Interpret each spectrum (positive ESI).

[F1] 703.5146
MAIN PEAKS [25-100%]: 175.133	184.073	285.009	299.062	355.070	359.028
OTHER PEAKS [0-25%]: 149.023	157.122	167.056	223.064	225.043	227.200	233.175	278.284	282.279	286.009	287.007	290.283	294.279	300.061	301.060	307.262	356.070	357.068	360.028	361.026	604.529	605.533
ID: Reads as siloxane background ion. Estimated probability 0.95. Observed at 2977 s.

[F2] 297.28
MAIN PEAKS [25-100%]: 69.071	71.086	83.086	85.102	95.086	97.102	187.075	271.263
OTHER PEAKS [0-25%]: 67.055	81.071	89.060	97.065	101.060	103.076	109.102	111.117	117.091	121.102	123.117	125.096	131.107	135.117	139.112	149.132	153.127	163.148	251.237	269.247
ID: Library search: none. No formula scored well. Fragments with one fitting formula: 131.107 C7H15O2+, 125.096 C8H13O+, 123.117 C9H15+, 117.091 C6H13O2+, 111.117 C8H15+, 109.102 C8H13+, 103.076 C5H11O2+, 101.060 C5H9O2+, 97.102 C7H13+, 97.065 C6H9O+, 95.086 C7H11+, 89.060 C4H9O2+, 85.102 C6H13+, 83.086 C6H11+, 81.071 C6H9+, 71.086 C5H11+, 69.071 C5H9+, 67.055 C5H7+. Possible markers: 89.060 (polyethylene glycol unit). Observed at 2978 s.

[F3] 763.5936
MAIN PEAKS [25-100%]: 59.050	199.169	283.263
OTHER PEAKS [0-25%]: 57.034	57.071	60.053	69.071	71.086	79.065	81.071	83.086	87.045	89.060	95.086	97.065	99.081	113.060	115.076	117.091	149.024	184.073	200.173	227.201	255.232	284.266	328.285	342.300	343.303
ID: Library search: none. No formula scored well. Fragments with one fitting formula: 117.091 C6H13O2+, 115.076 C6H11O2+, 99.081 C6H11O+, 89.060 C4H9O2+, 87.045 C4H7O2+, 81.071 C6H9+, 59.050 C3H7O+, 57.034 C3H5O+. Observed at 2984 s.

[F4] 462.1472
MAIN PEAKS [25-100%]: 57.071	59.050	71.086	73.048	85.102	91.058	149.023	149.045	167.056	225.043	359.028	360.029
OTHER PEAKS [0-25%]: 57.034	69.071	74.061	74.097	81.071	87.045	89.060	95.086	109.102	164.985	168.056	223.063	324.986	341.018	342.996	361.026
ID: Reads as siloxane background ion. Estimated probability 0.95. Observed at 2982 s.

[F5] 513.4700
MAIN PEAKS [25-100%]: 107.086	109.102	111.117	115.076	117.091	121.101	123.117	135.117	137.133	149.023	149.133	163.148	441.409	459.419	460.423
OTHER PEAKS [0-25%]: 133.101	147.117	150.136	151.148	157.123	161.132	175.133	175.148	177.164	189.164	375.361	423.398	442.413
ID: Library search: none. No formula scored well. Fragments with one fitting formula: 151.148 C11H19+, 137.133 C10H17+, 135.117 C10H15+, 123.117 C9H15+, 121.101 C9H13+, 117.091 C6H13O2+, 115.076 C6H11O2+, 111.117 C8H15+, 109.102 C8H13+, 107.086 C8H11+. Observed at 2981 s.

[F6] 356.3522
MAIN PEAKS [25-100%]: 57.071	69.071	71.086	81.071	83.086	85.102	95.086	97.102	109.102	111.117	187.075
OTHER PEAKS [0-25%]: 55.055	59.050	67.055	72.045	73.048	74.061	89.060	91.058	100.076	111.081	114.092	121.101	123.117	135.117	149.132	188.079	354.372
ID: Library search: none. No formula scored well. Fragments with one fitting formula: 135.117 C10H15+, 123.117 C9H15+, 121.101 C9H13+, 114.092 C6H12NO+, 111.117 C8H15+, 111.081 C7H11O+, 109.102 C8H13+, 100.076 C5H10NO+, 97.102 C7H13+, 95.086 C7H11+, 89.060 C4H9O2+, 85.102 C6H13+, 83.086 C6H11+, 81.071 C6H9+, 74.061 C3H8NO+, 72.045 C3H6NO+, 71.086 C5H11+, 69.071 C5H9+, 67.055 C5H7+, 59.050 C3H7O+, 57.071 C4H9+. Possible markers: 89.060 (polyethylene glycol unit). Observed at 2986 s.

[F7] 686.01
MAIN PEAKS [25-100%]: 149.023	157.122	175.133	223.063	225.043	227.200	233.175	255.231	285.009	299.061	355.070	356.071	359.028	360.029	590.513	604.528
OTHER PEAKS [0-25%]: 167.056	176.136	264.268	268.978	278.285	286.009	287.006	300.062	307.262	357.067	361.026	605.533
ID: Reads as siloxane background ion. This scan alone may not settle the call. Estimated probability 0.93. Observed at 2978 s.

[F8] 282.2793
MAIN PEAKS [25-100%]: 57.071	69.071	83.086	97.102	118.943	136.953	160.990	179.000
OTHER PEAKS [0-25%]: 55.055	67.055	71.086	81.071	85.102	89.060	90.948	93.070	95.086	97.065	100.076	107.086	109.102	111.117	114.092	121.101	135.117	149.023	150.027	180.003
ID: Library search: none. No formula scored well. Fragments with one fitting formula: 114.092 C6H12NO+, 111.117 C8H15+, 109.102 C8H13+, 100.076 C5H10NO+, 97.102 C7H13+, 97.065 C6H9O+, 95.086 C7H11+, 85.102 C6H13+, 83.086 C6H11+, 81.071 C6H9+, 71.086 C5H11+, 69.071 C5H9+, 67.055 C5H7+, 57.071 C4H9+. Observed at 2986 s.

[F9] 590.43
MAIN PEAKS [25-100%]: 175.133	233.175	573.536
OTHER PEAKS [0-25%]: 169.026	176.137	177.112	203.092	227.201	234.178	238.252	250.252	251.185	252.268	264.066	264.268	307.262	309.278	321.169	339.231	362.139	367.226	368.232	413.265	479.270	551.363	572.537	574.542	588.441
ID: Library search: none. No formula scored well. Fragments with one fitting formula: 169.026 C6H5N2O4+. Observed at 2985 s.

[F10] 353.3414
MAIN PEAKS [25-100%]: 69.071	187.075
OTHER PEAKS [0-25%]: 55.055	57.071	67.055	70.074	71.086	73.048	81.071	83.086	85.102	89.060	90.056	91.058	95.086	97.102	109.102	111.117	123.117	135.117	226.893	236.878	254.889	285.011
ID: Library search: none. No formula scored well. Fragments with one fitting formula: 97.102 C7H13+, 95.086 C7H11+, 89.060 C4H9O2+, 85.102 C6H13+, 83.086 C6H11+, 81.071 C6H9+, 71.086 C5H11+, 69.071 C5H9+, 57.071 C4H9+. Observed at 2977 s.

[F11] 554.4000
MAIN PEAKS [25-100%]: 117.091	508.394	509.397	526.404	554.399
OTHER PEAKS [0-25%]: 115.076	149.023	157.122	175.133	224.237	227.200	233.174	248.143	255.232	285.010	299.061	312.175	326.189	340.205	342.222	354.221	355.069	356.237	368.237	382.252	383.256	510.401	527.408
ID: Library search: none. No formula scored well. Fragments with one fitting formula: 117.091 C6H13O2+, 115.076 C6H11O2+. Observed at 2979 s.

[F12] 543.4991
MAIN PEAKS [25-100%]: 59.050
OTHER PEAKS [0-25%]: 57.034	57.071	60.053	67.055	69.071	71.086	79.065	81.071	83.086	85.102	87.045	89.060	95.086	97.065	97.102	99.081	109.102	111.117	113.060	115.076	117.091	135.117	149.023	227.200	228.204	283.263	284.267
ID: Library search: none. No formula scored well. Fragments with one fitting formula: 117.091 C6H13O2+, 115.076 C6H11O2+, 113.060 C6H9O2+, 99.081 C6H11O+, 97.102 C7H13+, 95.086 C7H11+, 89.060 C4H9O2+, 87.045 C4H7O2+, 85.102 C6H13+, 83.086 C6H11+, 81.071 C6H9+, 71.086 C5H11+, 69.071 C5H9+, 59.050 C3H7O+, 57.071 C4H9+, 57.034 C3H5O+. Observed at 2986 s.

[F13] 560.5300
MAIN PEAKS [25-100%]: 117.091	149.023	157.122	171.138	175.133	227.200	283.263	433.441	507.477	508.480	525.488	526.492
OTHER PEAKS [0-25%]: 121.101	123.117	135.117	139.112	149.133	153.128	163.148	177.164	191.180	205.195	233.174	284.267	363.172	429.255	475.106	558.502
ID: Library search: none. No formula scored well. Fragments with one fitting formula: 163.148 C12H19+, 135.117 C10H15+, 123.117 C9H15+, 121.101 C9H13+, 117.091 C6H13O2+. Observed at 2981 s.

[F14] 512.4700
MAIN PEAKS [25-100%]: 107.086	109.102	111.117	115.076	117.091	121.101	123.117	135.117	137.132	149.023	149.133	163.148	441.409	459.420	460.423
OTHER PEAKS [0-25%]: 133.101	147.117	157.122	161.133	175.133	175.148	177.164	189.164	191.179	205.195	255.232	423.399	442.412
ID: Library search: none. No formula scored well. Fragments with one fitting formula: 135.117 C10H15+, 123.117 C9H15+, 121.101 C9H13+, 117.091 C6H13O2+, 115.076 C6H11O2+, 111.117 C8H15+, 109.102 C8H13+, 107.086 C8H11+. Observed at 2985 s.

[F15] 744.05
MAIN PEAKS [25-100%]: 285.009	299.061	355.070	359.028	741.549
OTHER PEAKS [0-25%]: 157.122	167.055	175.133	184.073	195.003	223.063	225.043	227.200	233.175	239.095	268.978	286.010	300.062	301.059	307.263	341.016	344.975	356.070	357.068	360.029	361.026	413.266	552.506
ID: Reads as siloxane background ion. This scan alone may not settle the call. Estimated probability 0.93. Observed at 2986 s.

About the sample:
Sample origin: Theonella swinhoei
Mass spectrometer: Q Exactive
Preparation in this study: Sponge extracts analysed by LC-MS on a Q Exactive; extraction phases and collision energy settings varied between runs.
Title: Theonella swinhoei (white chemotype)
Repository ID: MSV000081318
